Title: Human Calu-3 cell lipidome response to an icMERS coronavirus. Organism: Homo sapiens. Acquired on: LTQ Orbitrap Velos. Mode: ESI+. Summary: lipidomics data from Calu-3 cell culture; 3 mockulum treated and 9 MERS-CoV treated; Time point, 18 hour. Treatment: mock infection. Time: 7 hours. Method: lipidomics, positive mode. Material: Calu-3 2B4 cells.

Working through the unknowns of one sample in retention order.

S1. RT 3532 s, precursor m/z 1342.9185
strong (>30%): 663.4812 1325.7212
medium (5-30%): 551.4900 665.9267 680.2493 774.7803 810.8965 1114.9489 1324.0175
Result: Ion formula probably C84H130NO8P2+. This ion alone may not settle the call. Some main peaks are unassigned, so the spectrum may be mixed.

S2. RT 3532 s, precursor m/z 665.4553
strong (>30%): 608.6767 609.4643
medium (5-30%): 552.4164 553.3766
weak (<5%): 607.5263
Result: Ion formula probably C42H64O4P+. What was isolated is the M+2 isotope of that ion.

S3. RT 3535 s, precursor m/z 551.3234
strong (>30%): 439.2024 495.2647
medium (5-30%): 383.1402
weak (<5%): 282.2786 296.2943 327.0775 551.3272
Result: Tentatively bis(2,4-ditert-butylphenyl) phenyl phosphate, CC(C)(C)c1ccc(OP(=O)(Oc2ccccc2)Oc2ccc(C(C)(C)C)cc2C(C)(C)C)c(C(C)(C)C)c1 (C34H47O4P, [M+H]+).
Possible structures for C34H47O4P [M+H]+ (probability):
- 55% bis(2,4-ditert-butylphenyl) phenyl phosphate, CC(C)(C)c1ccc(OP(=O)(Oc2ccccc2)Oc2ccc(C(C)(C)C)cc2C(C)(C)C)c(C(C)(C)C)c1
- 45% none of these
Fragment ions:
- 551.3272 C34H48O4P+ (precursor)
- 495.2647 C30H40O4P+
- 439.2024 C26H32O4P+
- 383.1402 C22H24O4P+

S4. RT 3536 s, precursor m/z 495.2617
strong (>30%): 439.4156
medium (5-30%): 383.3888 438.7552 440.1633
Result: The ion is C30H40O4P+. A better scan would help confirm this. Some main peaks are unassigned, so the spectrum may be mixed.

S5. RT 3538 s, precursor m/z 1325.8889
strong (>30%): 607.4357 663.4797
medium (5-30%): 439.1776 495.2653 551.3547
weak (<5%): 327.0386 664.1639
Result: Ion formula probably C84H127O8P2+. This ion alone may not settle the call. Some main peaks are unassigned, so the spectrum may be mixed.

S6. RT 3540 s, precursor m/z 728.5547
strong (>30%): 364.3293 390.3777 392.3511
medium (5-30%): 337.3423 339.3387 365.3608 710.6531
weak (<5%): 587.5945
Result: Ion formula probably C41H79NO7P+. A better scan would help confirm this. Some main peaks are unassigned, so the spectrum may be mixed.

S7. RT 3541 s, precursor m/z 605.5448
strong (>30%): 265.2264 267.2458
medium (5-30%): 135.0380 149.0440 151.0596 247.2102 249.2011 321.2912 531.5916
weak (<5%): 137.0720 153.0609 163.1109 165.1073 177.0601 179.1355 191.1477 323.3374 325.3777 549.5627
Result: Ion formula probably C39H73O4+. A better scan would help confirm this.

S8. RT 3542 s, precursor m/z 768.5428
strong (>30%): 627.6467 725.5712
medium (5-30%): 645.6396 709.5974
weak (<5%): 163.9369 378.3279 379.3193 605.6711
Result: The ion is C41H80NNaO8P+. A better scan would help confirm this.
